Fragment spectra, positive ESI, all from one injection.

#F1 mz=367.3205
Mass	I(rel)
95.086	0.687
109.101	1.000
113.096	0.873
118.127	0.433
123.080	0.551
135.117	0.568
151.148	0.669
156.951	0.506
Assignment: Best ion formula, uncertain: C23H43O3+. This scan alone may not settle the call. The spectrum may be mixed. Observed at 1.8 min. Collision energy 30.

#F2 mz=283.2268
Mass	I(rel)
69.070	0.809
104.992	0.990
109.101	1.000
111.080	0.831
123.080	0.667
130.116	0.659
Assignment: Peaks explained: 111.080 C7H11O+, 109.101 C8H13+. Best ion formula, uncertain: C17H31O3+. The spectrum may be mixed. Observed at 1.8 min. Collision energy 30.
Candidates for C17H30O3 [M+H]+, with the chance of each: 3-methylbut-2-enyl 2-(3-hydroxy-2-pentylcyclopentyl)acetate, CCCCCC1C(O)CCC1CC(=O)OCC=C(C)C (0.10); none of these (0.90)

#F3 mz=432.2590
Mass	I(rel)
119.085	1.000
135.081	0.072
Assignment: Ranked ion formulas (unconfirmed): C21H38NO8+ (score 0.89, explains 73%). The first would be C21H34O8 as [M+NH4]+. If C21H38NO8+: main product ions: 135.081 C9H11O+, 119.085 C9H11+. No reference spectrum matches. The spectrum may be mixed. Observed at 1.8 min. Collision energy 30.

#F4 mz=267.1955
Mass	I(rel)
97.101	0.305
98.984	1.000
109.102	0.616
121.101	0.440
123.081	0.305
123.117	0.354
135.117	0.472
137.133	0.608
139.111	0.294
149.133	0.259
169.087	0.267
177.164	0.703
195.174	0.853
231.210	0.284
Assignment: Peaks explained: 195.174 C13H23O+, 177.164 C13H21+, 137.133 C10H17+, 109.102 C8H13+. Composition C16H27O3+; not identified further. The spectrum may be mixed. Observed at 1.8 min. Collision energy 30.

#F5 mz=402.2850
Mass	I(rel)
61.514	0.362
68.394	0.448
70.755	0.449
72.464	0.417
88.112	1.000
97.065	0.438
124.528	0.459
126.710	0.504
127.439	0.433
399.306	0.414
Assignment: Fragment formulas: 97.065 C6H9O+, 88.112 C5H14N+. Best ion formula, uncertain: C21H40NO6+. Some main peaks are unassigned, so the spectrum may be mixed. The spectrum may be mixed. Observed at 1.8 min. Collision energy 30.

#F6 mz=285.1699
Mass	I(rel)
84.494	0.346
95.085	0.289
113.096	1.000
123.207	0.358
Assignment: Composition C15H25O5+; not identified further. This scan alone may not settle the call. The spectrum may be mixed. Observed at 1.8 min. Collision energy 30.
Candidates for C15H24O5 [M+H]+, with the chance of each: Dihydroartemisinin, CC1CCC2C(C)C(O)OC3OC4(C)CCC1C32OO4 (0.08); O=C(OCC1CCCC(O)C1)OCC1CCC2OC2C1 (0.03); none of these (0.89)

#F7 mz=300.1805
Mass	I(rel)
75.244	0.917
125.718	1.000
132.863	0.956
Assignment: Composition C15H26NO5+; not identified further. This scan alone may not settle the call. Some main peaks are unassigned, so the spectrum may be mixed. The spectrum may be mixed. Observed at 1.8 min. Collision energy 30.

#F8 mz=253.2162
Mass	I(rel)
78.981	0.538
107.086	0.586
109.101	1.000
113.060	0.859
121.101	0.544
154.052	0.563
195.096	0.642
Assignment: Best ion formula, uncertain: C16H29O2+. The spectrum may be mixed. Observed at 1.8 min. Collision energy 30.

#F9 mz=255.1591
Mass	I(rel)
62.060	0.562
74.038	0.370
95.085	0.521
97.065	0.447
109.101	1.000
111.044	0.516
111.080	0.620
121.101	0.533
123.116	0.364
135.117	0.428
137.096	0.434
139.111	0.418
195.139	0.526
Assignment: Precursor loses C2H4O2 to 195.139, C5H8O4 to 123.116, C6H10O4 to 109.101. Fragment formulas: 111.080 C7H11O+, 109.101 C8H13+. Best ion formula, uncertain: C14H23O4+. The spectrum may be mixed. Observed at 1.8 min. Collision energy 30.
Candidates for C14H22O4 [M+H]+, with the chance of each: [(2E)-4-acetyloxy-2,5,5-trimethylhepta-2,6-dienyl] acetate, C=CC(C)(C)C(C=C(C)COC(C)=O)OC(C)=O (0.13); 7-deoxybotrylactone, CC1CC2(C)OC(C)(C1)C1(C)OC(=O)C(C)C2O1 (0.08); CC(=O)OCC1C(C)C=CC(C)C1COC(C)=O (0.05); none of these (0.74)

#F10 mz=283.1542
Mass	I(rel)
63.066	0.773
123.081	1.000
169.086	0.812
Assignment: Best ion formula, uncertain: C15H23O5+. This scan alone may not settle the call. The spectrum may be mixed. Observed at 1.8 min. Collision energy 30.

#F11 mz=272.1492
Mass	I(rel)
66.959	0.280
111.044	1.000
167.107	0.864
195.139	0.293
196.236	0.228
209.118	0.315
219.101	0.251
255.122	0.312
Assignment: Precursor loses NH3 to 255.122. Main product ions: 167.107 C10H15O2+, 111.044 C6H7O2+. Best ion formula, uncertain: C13H22NO5+. Observed at 1.8 min. Collision energy 30.

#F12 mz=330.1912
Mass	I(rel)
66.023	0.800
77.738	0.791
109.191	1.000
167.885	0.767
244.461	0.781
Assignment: Best ion formula, uncertain: C16H28NO6+. This scan alone may not settle the call. Some main peaks are unassigned, so the spectrum may be mixed. The spectrum may be mixed. Observed at 1.8 min. Collision energy 30.

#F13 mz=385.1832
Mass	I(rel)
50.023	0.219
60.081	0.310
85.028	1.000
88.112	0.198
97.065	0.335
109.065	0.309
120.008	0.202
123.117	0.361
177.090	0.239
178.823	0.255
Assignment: By mass alone: 109.065 C7H9O+, 97.065 C6H9O+, 88.112 C5H14N+, 85.028 C4H5O2+, 60.081 C3H10N+. No confident formula. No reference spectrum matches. The spectrum may be mixed. Observed at 1.8 min. Collision energy 30.

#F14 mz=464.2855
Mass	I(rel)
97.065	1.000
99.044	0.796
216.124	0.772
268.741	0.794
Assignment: Best ion formula, uncertain: C22H42NO9+. Another ion of the same compound would help confirm this. Observed at 1.8 min. Collision energy 30.

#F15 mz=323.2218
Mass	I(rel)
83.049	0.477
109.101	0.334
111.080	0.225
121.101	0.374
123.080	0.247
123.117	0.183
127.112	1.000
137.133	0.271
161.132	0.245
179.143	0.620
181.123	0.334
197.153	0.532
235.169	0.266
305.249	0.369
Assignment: Best ion formula, uncertain: C19H31O4+. This scan alone may not settle the call. The spectrum may be mixed. Observed at 1.8 min. Collision energy 30.

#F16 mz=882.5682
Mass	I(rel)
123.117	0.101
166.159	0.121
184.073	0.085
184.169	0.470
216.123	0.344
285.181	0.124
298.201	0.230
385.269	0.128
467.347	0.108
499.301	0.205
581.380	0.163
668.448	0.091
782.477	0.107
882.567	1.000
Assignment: By mass alone: 166.159 C11H20N+, 123.117 C9H15+. No confident formula. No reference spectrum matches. Observed at 1.8 min. Collision energy 30.

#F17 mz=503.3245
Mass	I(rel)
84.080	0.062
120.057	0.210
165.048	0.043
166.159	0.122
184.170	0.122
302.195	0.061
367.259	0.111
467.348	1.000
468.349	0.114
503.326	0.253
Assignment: Precursor loses HCl to 467.348. By mass alone: 166.159 C11H20N+, 84.080 C5H10N+. Ranked ion formulas (unconfirmed): C26H48ClN2O5+ (score 0.17, explains 74%). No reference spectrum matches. Observed at 1.8 min. Collision energy 30.

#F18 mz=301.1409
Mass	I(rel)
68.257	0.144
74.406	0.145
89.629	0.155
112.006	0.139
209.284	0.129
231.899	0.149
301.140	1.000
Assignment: Composition C16H22NaO4+; not identified further. This scan alone may not settle the call. Observed at 1.8 min. Collision energy 30.

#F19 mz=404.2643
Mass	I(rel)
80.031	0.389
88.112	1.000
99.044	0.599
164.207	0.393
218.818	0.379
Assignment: Best ion formula, uncertain: C20H38NO7+. This scan alone may not settle the call. Observed at 1.8 min. Collision energy 30.

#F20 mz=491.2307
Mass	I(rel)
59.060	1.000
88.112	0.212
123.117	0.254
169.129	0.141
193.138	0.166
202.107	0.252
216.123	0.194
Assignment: By mass alone: 123.117 C9H15+, 88.112 C5H14N+, 59.060 C2H7N2+. No confident formula. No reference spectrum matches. The spectrum may be mixed. Observed at 1.8 min. Collision energy 30.

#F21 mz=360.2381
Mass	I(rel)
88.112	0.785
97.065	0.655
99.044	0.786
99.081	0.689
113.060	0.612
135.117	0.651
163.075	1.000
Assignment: Best ion formula, uncertain: C18H34NO6+. This scan alone may not settle the call. The spectrum may be mixed. Observed at 1.8 min. Collision energy 30.
Candidates for C18H33NO6 [M+H]+, with the chance of each: OCC1NC(C(O)CCCCC2CCCC3(CCCO3)O2)C(O)C1O (0.14); none of these (0.86)

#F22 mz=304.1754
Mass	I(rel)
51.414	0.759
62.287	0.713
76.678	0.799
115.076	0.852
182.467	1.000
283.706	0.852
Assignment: Best ion formula, uncertain: C14H26NO6+. This scan alone may not settle the call. Some main peaks are unassigned, so the spectrum may be mixed. Observed at 1.8 min. Collision energy 30.

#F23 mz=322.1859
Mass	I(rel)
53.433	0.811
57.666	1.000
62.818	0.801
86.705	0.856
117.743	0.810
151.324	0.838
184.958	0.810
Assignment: Best ion formula, uncertain: C14H28NO7+. This scan alone may not settle the call. Some main peaks are unassigned, so the spectrum may be mixed. Observed at 1.8 min. Collision energy 30.

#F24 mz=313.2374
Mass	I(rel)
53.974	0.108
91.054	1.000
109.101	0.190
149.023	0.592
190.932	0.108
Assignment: Fragment formulas: 109.101 C8H13+, 91.054 C7H7+. Ion C18H33O4+, likely [M+H]+ of C18H32O4; structure open. The spectrum may be mixed. Observed at 1.8 min. Collision energy 30.

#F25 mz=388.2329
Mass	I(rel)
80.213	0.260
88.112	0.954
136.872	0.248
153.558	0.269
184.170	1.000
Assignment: Best ion formula, uncertain: C19H34NO7+. Another ion of the same compound would help confirm this. The spectrum may be mixed. Observed at 1.8 min. Collision energy 30.

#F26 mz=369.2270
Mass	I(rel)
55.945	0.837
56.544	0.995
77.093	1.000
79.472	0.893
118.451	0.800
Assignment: Best ion formula, uncertain: C20H33O6+. Another ion of the same compound would help confirm this. Some main peaks are unassigned, so the spectrum may be mixed. The spectrum may be mixed. Observed at 1.8 min. Collision energy 30.

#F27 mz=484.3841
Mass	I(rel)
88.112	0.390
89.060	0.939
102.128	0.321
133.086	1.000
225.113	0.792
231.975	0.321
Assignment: Composition C24H54NO8+; not identified further. Class: Organooxygen compounds. This scan alone may not settle the call. The spectrum may be mixed. Observed at 1.8 min. Collision energy 30.

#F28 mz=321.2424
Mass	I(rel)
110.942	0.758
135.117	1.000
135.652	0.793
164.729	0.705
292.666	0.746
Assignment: Composition C20H33O3+; not identified further. This scan alone may not settle the call. Some main peaks are unassigned, so the spectrum may be mixed. The spectrum may be mixed. Observed at 1.8 min. Collision energy 30.

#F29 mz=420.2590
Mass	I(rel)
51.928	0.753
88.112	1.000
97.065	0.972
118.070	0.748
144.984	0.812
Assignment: Best ion formula, uncertain: C20H38NO8+. This scan alone may not settle the call. Observed at 1.8 min. Collision energy 30.

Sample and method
Organism or sample type: Caenorhabditis elegans
Acquired on: Thermo Orbitrap ID-X Tribrid
Study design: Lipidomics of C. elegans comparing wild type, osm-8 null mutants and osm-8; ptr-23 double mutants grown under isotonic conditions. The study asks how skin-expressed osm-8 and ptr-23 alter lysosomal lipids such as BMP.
Sample: material: whole worms (day 1 adults); medium: NGM plates with OP50, 51 mM NaCl; genotype: osm-8(dr170) ptr-23(dr180) double mutant; method: positive mode lipidomics, C18; time: day 1 adult
Project: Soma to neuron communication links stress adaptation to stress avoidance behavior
